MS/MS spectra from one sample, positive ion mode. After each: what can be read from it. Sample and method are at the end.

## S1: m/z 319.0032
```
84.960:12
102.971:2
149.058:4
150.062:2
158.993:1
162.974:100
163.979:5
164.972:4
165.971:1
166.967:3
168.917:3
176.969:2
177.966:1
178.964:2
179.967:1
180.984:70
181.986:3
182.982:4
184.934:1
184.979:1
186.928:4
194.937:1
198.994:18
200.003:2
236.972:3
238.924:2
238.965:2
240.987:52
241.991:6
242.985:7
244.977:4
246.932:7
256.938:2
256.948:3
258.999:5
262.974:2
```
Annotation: Reads as inorganic or metal-containing ion. It comes off at 76 s.

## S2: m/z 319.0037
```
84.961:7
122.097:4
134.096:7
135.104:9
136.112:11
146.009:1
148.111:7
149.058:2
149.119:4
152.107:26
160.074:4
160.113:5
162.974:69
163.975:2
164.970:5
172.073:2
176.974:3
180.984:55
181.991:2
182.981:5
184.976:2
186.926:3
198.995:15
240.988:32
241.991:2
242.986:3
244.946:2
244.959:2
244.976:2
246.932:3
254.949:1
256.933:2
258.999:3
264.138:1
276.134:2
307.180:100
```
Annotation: Reads as inorganic or metal-containing ion. A better scan would help confirm this. It comes off at 144 s.

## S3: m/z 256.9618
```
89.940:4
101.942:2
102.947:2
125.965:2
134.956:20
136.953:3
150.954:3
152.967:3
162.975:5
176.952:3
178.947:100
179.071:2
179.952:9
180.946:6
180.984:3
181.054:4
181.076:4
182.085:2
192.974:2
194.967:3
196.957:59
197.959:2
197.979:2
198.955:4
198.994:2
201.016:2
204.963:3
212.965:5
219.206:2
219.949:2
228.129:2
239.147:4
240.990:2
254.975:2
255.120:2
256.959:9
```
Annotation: Reads as inorganic or metal-containing ion. It comes off at 106 s.

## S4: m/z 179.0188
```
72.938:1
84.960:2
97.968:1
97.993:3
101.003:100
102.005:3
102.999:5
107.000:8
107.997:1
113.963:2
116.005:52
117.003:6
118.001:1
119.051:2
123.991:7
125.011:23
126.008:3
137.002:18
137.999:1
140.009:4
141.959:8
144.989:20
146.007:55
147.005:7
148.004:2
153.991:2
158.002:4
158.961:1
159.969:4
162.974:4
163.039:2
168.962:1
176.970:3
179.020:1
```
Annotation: The ion is C4H12NaO2S2+. Another ion of the same compound would help confirm this. Much of the strong signal is not assigned to this ion. It comes off at 117 s.

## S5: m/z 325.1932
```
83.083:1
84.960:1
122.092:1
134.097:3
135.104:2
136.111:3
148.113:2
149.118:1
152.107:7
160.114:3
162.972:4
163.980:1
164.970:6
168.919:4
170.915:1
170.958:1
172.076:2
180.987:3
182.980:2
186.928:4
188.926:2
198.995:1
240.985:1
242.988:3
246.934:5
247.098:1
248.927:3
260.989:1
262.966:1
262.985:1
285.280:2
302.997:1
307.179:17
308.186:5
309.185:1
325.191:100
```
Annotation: The ion is C20H25N2O2+. A better scan would help confirm this. It comes off at 134 s.

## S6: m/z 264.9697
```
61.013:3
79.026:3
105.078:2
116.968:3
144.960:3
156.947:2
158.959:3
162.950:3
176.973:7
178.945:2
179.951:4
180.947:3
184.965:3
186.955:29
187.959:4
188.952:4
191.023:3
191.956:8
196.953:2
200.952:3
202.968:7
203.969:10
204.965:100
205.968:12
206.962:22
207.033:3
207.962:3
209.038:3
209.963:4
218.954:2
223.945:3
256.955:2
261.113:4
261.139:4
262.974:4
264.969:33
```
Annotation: Reads as inorganic or metal-containing ion. It comes off at 82 s.

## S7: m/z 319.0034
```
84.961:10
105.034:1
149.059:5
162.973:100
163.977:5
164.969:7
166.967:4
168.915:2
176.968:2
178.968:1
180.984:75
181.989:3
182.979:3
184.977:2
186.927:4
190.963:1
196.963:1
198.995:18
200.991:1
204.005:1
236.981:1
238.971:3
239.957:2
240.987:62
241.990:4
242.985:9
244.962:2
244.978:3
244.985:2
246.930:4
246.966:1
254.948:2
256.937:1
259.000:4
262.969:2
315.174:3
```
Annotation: Reads as inorganic or metal-containing ion. It comes off at 102 s.

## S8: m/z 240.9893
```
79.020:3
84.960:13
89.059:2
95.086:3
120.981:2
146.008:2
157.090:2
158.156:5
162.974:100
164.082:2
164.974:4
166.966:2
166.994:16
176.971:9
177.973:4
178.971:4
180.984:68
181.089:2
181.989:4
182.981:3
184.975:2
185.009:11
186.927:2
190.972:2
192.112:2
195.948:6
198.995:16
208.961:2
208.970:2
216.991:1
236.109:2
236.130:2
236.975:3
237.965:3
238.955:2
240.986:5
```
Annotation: Reads as inorganic or metal-containing ion. It comes off at 96 s.

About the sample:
MS platform: Maxis II HD Bruker q-TOF
Study design: A spectral library dataset of NIH natural products plate 15 acquired with different MS/MS precursor filtering (isolation) windows from 0.5 to 10 Da. The design tests how window width affects acquisition; blanks are included.
Preparation in this study: Natural product library plate 15 injected at 5 or 10 uL; Bruker Maxis II HD q-TOF, data-dependent MS/MS with varied filtering windows.
Method: filtering window 10 Da
Material: NIH natural products library plate 15
Title: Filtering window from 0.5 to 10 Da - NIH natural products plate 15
